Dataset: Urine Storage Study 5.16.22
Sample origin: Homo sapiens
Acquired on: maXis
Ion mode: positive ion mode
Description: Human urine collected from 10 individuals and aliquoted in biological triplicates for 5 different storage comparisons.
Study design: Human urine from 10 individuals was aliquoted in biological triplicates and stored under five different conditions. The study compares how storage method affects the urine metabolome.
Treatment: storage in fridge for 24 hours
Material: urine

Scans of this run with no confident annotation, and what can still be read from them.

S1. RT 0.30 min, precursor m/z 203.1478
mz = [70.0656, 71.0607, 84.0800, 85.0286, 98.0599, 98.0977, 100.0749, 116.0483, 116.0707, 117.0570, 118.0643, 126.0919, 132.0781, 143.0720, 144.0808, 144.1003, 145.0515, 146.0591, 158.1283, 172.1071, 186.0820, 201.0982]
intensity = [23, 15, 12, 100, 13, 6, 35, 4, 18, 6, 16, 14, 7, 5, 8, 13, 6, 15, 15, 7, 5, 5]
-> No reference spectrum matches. No formula scored well.

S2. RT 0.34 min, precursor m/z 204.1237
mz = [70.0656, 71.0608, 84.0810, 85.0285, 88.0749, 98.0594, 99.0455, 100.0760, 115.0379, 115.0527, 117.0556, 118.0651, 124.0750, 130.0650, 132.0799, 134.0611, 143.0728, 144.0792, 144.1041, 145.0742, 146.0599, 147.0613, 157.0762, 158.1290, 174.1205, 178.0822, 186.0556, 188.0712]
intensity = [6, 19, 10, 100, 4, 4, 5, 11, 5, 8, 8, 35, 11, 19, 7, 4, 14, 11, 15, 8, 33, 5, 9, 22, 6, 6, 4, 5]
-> Ion formula probably C9H18NO4+.
Assigned peaks: 134.0611 C8H8NO+ loss of CH10O3; 124.0750 C7H10NO+ loss of C2H8O3; 118.0651 C8H8N+ loss of CH10O4; 117.0556 C5H9O3+ loss of C4H9NO; 100.0760 C5H10NO+; 98.0594 C5H8NO+; 88.0749 C4H10NO+; 85.0285 C4H5O2+; 84.0810 C5H10N+; 70.0656 C4H8N+

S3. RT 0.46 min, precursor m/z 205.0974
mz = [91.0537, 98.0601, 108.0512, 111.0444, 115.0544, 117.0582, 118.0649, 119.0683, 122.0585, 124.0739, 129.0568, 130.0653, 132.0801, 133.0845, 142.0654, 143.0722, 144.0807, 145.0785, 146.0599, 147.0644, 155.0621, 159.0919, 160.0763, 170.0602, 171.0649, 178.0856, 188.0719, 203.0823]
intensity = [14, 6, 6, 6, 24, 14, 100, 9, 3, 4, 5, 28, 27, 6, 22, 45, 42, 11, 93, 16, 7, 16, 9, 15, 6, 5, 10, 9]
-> [M+H]+ of C11H12N2O2, probably Tryptophan, NC(Cc1c[nH]c2ccccc12)C(=O)O. Class: Indoles and derivatives.
Assigned peaks: 178.0856 C10H12NO2+ loss of HCN; 170.0602 C11H8NO+ loss of H2O + NH3; 160.0763 C10H10NO+ loss of CH3NO; 159.0919 C10H11N2+ tryptophan immonium; 146.0599 C9H8NO+ loss of C2H5NO; 144.0807 C10H10N+ loss of CH3NO2; 143.0722 C10H9N+•; 142.0654 C10H8N+ loss of CH5NO2; 132.0801 C9H10N+ from *Cc1c[nH]c2ccccc12; 130.0653 C9H8N+ indolylmethyl (quinolinium); 118.0649 C8H8N+ from *c1c[nH]c2ccccc12; 117.0582 C8H7N+•; 115.0544 C9H7+ loss of C2H6N2O2; 111.0444 C6H7O2+ loss of C5H6N2; 98.0601 C5H8NO+; 91.0537 C7H7+
Structure candidates for C11H12N2O2 [M+H]+, most likely first: Tryptophan, NC(Cc1c[nH]c2ccccc12)C(=O)O 71%; not listed 29%

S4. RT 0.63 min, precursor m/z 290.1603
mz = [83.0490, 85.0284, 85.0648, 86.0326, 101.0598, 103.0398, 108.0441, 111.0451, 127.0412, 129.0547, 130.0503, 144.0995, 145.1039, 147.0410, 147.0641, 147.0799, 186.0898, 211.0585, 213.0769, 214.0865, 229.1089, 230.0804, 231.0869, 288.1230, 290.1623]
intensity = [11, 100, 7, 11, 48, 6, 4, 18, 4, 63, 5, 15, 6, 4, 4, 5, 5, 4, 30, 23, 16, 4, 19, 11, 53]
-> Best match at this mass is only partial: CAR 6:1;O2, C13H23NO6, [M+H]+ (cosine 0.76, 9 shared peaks). Candidate ion formulas, none certain: C13H24NO6+ 0.31. Mass differences fit C3H9N to 231.0869. Fragments with one fitting formula: 130.0503 C5H8NO3+, 129.0547 C6H9O3+, 101.0598 C5H9O2+, 85.0648 C5H9O+, 85.0284 C4H5O2+, 83.0490 C5H7O+.

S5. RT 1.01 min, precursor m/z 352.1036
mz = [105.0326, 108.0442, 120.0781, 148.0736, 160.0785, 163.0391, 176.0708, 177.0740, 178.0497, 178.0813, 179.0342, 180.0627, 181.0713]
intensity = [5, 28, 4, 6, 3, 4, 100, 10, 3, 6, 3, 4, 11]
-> Ion formula probably C16H18NO8+.
Assigned peaks: 181.0713 C6H13O6+; 176.0708 C10H10NO2+; 108.0442 C6H6NO+; 105.0326 C7H5O+

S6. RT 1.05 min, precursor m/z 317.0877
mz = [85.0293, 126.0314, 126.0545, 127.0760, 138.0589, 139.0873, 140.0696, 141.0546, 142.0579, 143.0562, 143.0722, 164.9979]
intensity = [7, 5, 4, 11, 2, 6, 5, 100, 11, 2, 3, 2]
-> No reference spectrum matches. Candidate ion formulas, none certain: C14H13N4O5+ 0.08. Mass differences fit C6H8O6 to 141.0546. Fragments with one fitting formula: 141.0546 C7H9O3+, 139.0873 C7H11N2O+, 127.0760 C7H11O2+.

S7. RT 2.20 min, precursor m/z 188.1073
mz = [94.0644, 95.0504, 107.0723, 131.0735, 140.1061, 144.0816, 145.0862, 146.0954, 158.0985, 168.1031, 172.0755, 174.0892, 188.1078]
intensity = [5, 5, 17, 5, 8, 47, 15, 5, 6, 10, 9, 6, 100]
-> Ion formula probably C12H14NO+. This spectrum alone may not be enough to confirm it.
Assigned peaks: 188.1078 C12H14NO+ (precursor); 172.0755 C11H10NO+ loss of CH4; 144.0816 C10H10N+ loss of C2H4O; 131.0735 C9H9N+•; 107.0723 C7H9N+•; 94.0644 C6H8N+ loss of C6H6O

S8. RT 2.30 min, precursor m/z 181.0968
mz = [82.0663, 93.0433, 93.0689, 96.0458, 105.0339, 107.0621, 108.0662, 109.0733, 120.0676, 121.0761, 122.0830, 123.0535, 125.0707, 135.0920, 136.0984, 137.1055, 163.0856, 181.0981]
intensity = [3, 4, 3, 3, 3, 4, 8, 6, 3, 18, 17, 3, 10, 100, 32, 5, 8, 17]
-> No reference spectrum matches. No formula scored well. Mass differences fit CH2O2 to 135.0920, C2H4O2 to 121.0761. Fragments with one fitting formula: 135.0920 C8H11N2+, 125.0707 C6H9N2O+, 121.0761 C7H9N2+, 108.0662 C3H10NO3+.

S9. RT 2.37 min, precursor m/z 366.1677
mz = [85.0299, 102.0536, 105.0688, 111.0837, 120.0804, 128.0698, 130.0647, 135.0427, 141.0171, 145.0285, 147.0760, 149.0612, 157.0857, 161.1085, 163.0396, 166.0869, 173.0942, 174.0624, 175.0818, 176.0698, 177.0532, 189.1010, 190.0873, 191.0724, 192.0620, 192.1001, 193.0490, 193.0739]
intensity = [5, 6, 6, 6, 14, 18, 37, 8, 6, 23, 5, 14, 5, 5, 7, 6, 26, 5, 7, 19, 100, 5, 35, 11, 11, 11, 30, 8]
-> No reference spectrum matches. No formula scored well. Fragments with one fitting formula: 166.0869 C9H12NO2+, 147.0760 C5H11N2O3+, 130.0647 C9H8N+, 120.0804 C8H10N+.

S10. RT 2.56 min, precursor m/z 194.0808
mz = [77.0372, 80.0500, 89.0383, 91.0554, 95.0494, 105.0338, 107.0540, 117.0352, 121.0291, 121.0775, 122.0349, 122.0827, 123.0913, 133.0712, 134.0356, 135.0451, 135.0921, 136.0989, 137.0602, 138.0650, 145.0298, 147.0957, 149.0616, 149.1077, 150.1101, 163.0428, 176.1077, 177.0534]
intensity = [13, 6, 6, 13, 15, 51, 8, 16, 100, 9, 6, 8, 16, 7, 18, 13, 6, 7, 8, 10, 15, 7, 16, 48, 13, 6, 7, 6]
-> Ion formula probably C10H12NO3+.
Assigned peaks: 137.0602 C8H9O2+ loss of C2H3NO; 135.0451 C8H7O2+ loss of C2H5NO; 134.0356 C8H6O2+•; 121.0291 C7H5O2+ loss of C3H7NO; 105.0338 C7H5O+ loss of C3H7NO2; 95.0494 C6H7O+ loss of C4H5NO2; 89.0383 C7H5+; 80.0500 C5H6N+

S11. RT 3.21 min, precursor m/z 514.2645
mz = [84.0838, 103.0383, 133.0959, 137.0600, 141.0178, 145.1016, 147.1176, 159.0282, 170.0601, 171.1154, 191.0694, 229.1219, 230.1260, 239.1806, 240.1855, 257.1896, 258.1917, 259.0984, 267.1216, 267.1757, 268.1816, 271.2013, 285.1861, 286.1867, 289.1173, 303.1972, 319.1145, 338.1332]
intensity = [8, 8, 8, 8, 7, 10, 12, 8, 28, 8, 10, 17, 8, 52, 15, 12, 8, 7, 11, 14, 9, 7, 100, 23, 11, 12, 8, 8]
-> Ion formula probably C25H40NO10+. This spectrum alone may not be enough to confirm it.
Assigned peaks: 303.1972 C22H25N+•; 285.1861 C19H25O2+; 267.1757 C19H23O+; 257.1896 C18H25O+; 239.1806 C18H23+; 229.1219 C15H17O2+; 170.0601 C11H8NO+; 159.0282 C6H7O5+; 147.1176 C11H15+; 145.1016 C11H13+; 141.0178 C6H5O4+; 137.0600 C8H9O2+; 103.0383 C4H7O3+

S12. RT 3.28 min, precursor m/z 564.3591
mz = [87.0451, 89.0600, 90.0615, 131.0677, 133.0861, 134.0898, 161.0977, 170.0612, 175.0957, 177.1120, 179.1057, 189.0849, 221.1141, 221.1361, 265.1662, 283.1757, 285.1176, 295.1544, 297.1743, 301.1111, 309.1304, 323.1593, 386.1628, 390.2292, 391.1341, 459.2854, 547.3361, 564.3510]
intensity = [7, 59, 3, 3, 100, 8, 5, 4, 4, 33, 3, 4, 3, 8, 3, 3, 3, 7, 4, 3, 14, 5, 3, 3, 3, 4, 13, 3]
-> Ion formula probably C24H54NO13+. This spectrum alone may not be enough to confirm it.
Assigned peaks: 295.1544 C16H23O5+; 177.1120 C8H17O4+; 175.0957 C8H15O4+; 170.0612 C11H8NO+; 133.0861 C6H13O3+; 89.0600 C4H9O2+
Structure candidates for C24H50O13 [M+NH4]+, most likely first: dodecaethylene glycol, OCCOCCOCCOCCOCCOCCOCCOCCOCCOCCOCCOCCO 41%; not listed 59%

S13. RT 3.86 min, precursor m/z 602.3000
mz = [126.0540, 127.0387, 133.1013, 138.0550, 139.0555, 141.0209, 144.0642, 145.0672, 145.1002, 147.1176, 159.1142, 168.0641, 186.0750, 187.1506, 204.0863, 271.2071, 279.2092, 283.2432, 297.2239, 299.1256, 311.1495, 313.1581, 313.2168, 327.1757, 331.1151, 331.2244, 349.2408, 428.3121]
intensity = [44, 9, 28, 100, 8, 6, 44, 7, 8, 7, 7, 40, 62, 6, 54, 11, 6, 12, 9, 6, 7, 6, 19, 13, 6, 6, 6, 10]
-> Ion formula probably C29H48NO10S+.
Assigned peaks: 349.2408 C18H37O4S+; 331.1151 C22H19OS+; 327.1757 C24H23O+; 313.2168 C21H29O2+; 313.1581 C23H21O+; 311.1495 C16H23O6+; 297.2239 C18H33OS+; 283.2432 C21H31+; 204.0863 C8H14NO5+; 147.1176 C11H15+; 138.0550 C7H8NO2+; 133.1013 C10H13+; 127.0387 C6H7O3+

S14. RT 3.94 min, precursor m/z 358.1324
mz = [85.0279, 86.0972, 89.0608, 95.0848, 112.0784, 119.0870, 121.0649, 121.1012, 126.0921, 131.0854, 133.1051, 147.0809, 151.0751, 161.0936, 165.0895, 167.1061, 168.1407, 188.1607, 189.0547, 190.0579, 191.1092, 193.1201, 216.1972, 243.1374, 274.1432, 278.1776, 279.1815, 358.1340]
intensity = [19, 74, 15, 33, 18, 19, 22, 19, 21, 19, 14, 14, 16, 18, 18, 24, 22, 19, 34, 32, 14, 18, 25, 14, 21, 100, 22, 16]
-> Ion formula C16H24NO6S+; adduct and structure open. A better scan would help confirm this.

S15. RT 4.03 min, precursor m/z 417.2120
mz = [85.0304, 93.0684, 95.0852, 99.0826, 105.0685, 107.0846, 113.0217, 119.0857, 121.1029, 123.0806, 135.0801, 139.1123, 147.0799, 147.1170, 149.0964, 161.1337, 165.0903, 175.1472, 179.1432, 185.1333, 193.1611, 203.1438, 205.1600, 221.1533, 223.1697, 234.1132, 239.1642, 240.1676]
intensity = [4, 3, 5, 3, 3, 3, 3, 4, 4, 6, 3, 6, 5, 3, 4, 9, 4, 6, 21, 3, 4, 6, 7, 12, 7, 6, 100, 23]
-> Ion C20H33O9+, likely [M+H]+ of C20H32O9; structure open.
Assigned peaks: 239.1642 C14H23O3+; 223.1697 C14H23O2+; 221.1533 C14H21O2+; 203.1438 C14H19O+; 179.1432 C12H19O+; 147.0799 C10H11O+; 139.1123 C9H15O+; 123.0806 C8H11O+; 119.0857 C9H11+; 95.0852 C7H11+
